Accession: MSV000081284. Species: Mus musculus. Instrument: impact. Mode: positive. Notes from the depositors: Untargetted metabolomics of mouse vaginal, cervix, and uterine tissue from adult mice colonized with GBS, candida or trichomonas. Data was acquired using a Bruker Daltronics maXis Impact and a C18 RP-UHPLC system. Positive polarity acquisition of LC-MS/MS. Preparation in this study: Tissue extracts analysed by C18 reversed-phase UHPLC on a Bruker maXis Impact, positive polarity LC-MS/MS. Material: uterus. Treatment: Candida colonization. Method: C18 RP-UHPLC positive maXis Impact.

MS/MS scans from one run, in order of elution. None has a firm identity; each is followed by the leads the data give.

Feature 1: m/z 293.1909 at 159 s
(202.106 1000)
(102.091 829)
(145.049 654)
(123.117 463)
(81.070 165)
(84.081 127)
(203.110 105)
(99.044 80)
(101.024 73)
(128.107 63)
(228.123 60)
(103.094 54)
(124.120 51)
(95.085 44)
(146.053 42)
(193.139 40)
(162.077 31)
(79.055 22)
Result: By mass alone: 128.107 C7H14NO+, 123.117 C9H15+, 81.070 C6H9+.

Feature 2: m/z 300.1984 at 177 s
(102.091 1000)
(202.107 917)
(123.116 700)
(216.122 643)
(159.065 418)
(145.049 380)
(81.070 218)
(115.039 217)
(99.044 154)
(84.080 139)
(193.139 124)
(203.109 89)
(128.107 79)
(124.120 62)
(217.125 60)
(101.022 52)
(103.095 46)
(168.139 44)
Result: Probably not a sample metabolite as such: magnesium adduct ion, MgC12H31NO4Na+. Confidence 0.56.

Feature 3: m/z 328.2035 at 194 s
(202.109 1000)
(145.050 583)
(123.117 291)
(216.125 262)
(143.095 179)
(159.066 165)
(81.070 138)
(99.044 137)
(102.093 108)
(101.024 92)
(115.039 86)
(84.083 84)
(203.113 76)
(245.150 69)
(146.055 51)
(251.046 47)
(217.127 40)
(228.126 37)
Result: By mass alone: 123.117 C9H15+, 99.044 C5H7O2+, 81.070 C6H9+.

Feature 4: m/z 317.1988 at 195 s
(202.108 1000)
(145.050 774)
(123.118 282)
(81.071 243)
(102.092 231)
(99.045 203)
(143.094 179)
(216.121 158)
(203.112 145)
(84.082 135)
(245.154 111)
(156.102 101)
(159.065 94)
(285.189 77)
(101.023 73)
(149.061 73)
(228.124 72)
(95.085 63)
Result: By mass alone: 102.092 C5H12NO+, 95.085 C7H11+.

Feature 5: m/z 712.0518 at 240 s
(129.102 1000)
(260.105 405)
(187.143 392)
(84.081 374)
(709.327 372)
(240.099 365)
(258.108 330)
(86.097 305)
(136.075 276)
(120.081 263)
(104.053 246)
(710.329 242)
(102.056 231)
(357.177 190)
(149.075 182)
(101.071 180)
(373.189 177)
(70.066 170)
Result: By mass alone: 136.075 C8H10NO+, 129.102 C6H13N2O+, 101.071 C4H9N2O+, 86.097 C5H12N+, 84.081 C5H10N+, 70.066 C4H8N+.

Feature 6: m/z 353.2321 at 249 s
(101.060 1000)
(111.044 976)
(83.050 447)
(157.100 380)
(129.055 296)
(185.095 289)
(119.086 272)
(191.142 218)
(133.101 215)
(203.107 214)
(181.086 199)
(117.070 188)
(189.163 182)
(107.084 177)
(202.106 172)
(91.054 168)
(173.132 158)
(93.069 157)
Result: Best ion formula, uncertain: C20H33O5+. Confidence 0.80.

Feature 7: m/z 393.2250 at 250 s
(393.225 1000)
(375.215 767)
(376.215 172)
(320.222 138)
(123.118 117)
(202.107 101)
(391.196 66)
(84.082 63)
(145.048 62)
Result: Losses from the precursor: H2O to 375.215. Ranked ion formulas (unconfirmed): C23H29N4O2+ (score 0.47, explains 59%).

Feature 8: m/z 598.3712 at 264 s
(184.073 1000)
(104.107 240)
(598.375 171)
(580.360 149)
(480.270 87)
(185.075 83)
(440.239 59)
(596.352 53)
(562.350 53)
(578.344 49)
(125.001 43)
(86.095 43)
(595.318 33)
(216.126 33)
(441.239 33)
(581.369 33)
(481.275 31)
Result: Losses from the precursor: H2O to 580.360. Ion C28H57NO10P+, likely [M+H]+ of C28H56NO10P; structure open. Confidence 0.75.

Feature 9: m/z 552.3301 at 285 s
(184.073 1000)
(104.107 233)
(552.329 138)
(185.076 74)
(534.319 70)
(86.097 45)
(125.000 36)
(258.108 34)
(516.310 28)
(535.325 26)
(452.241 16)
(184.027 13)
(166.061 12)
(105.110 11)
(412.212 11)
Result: A weak lead: LPC 18:2;O2, C26H50NO9P, [M+H]+. Confidence 0.89.

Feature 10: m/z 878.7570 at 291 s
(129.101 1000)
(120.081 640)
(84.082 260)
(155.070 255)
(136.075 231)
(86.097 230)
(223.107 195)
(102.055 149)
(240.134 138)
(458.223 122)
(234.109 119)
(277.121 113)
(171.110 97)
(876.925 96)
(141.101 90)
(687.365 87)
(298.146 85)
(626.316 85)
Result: By mass alone: 136.075 C8H10NO+, 120.081 C8H10N+, 102.055 C4H8NO2+, 86.097 C5H12N+.

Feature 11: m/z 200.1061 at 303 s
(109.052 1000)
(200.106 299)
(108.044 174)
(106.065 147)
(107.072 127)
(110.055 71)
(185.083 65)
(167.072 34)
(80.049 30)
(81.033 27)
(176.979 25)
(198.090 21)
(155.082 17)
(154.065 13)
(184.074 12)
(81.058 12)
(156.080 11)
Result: Tentatively 3-(4-methylanilino)phenol, Cc1ccc(Nc2cccc(O)c2)cc1 or a related isomer (C13H13NO, [M+H]+). Class: Benzene and substituted derivatives. Confidence 0.51.

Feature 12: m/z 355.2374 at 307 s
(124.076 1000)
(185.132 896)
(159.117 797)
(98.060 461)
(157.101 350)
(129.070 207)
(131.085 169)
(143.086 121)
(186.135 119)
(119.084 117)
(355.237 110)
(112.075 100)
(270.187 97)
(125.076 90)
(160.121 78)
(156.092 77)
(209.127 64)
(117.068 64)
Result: Best ion formula, uncertain: C22H31N2O2+. Confidence 0.77.

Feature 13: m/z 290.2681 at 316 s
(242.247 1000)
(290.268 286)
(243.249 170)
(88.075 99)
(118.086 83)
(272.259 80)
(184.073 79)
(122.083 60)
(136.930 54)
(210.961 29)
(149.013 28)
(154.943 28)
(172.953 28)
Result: Best ion formula, uncertain: C16H36NO3+. This spectrum alone may not be enough to confirm it. Confidence 0.67.
Candidates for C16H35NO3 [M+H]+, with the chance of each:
- N,N-bis(2-hydroxyethyl)dodecan-1-amine oxide, CCCCCCCCCCCC[N+]([O-])(CCO)CCO 0.34
- something else 0.66

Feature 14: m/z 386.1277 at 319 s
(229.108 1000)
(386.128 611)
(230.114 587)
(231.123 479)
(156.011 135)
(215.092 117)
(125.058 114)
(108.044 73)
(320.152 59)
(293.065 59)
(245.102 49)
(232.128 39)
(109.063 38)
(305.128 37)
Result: By mass alone: 108.044 C6H6NO+. Ranked ion formulas (unconfirmed): C16H25N3O4PS+ (score 0.17, explains 100%). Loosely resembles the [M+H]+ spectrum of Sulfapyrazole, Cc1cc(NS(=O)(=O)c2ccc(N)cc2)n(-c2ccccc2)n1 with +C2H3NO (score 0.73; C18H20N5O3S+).

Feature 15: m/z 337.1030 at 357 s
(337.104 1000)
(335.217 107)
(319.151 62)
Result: Composition C18H18NaO5+; not identified further. This scan alone may not settle the call.

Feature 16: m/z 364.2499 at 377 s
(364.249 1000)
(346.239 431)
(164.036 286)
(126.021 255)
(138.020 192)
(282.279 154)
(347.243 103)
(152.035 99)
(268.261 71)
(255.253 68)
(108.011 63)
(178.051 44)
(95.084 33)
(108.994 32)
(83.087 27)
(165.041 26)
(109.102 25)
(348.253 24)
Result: Losses from the precursor: H2O to 346.239. Ion C18H38NO4S+, likely [M+H]+ of C18H37NO4S; structure open. Class: Organic sulfonic acids and derivatives. Confidence 0.88.
Candidates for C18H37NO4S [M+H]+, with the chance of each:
- CCCCCCCCCCCCCCC(=O)CNCCS(=O)(=O)O (in silico) 0.21
- something else 0.79

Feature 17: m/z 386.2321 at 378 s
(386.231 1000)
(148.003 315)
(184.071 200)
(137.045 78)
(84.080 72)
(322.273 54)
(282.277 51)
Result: By mass alone: 84.080 C5H10N+. Ranked ion formulas (unconfirmed): C20H36NO4S+ (score 0.50, explains 100%); C23H32NO4+ (score 0.15, explains 77%). The first would be C20H35NO4S as [M+H]+.

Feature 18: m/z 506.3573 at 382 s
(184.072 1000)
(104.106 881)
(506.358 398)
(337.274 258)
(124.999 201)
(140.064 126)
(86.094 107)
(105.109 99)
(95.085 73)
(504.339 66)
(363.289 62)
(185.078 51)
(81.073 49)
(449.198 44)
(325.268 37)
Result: A weak lead: LPC O-18:2, C26H52NO6P, [M+H]+. Confidence 0.66.

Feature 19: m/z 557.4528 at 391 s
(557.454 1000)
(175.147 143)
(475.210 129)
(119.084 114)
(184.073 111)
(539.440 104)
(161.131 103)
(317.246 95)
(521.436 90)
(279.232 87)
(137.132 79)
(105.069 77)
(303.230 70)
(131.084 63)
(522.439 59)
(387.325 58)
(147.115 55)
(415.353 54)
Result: The ion at 279.232 would be the monomer if this is a proton-bound dimer. Losses from the precursor: H2O to 539.440. By mass alone: 161.131 C12H17+, 137.132 C10H17+, 105.069 C8H9+.

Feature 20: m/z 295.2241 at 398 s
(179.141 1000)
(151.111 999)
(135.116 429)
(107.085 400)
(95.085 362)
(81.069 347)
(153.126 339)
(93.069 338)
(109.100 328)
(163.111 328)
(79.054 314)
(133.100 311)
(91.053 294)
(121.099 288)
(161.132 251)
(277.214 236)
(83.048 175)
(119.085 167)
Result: Losses from the precursor: H2O to 277.214. Ion C18H31O3+, likely [M+H]+ of C18H30O3; structure open. Confidence 0.81.

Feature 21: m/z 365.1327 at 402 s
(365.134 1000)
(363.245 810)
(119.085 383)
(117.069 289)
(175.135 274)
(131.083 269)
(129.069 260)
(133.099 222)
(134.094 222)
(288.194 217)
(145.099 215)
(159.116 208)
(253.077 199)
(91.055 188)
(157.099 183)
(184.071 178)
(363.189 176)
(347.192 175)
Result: Best ion formula, uncertain: C20H22NaO5+. This scan alone may not settle the call. Confidence 0.78.

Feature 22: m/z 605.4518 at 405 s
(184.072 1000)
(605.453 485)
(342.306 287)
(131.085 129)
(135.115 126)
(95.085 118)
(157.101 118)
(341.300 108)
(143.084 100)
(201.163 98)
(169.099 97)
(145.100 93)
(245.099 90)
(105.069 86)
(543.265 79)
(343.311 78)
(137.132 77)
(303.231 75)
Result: By mass alone: 157.101 C12H13+, 145.100 C11H13+, 143.084 C11H11+, 137.132 C10H17+, 131.085 C10H11+, 105.069 C8H9+, 95.085 C7H11+.

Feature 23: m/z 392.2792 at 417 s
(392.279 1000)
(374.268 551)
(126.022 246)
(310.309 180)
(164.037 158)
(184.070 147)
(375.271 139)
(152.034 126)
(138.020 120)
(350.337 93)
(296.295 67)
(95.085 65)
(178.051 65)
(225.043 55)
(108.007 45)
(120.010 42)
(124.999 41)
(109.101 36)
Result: Losses from the precursor: H2O to 374.268. Ion C20H42NO4S+, likely [M+H]+ of C20H41NO4S; structure open. Confidence 0.77.
Candidates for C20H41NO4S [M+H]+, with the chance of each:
- CCCCCCCCCCCCCCCCC(=O)CNCCS(=O)(=O)O (in silico) 0.21
- something else 0.79

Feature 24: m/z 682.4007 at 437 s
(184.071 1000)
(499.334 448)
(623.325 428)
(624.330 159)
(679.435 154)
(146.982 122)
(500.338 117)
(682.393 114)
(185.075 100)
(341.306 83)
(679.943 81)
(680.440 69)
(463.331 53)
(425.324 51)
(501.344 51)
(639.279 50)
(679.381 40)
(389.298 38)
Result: Losses from the precursor: C3H9N to 623.325. Best ion formula, uncertain: C34H62NNaO9P+. Confidence 0.88.

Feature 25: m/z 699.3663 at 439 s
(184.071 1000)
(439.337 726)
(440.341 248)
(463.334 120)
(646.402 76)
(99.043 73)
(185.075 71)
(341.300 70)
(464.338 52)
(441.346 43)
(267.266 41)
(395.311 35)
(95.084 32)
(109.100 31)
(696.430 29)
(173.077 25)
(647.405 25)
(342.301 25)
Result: Ranked ion formulas (unconfirmed): C37H56NaO11+ (score 0.12, explains 85%).
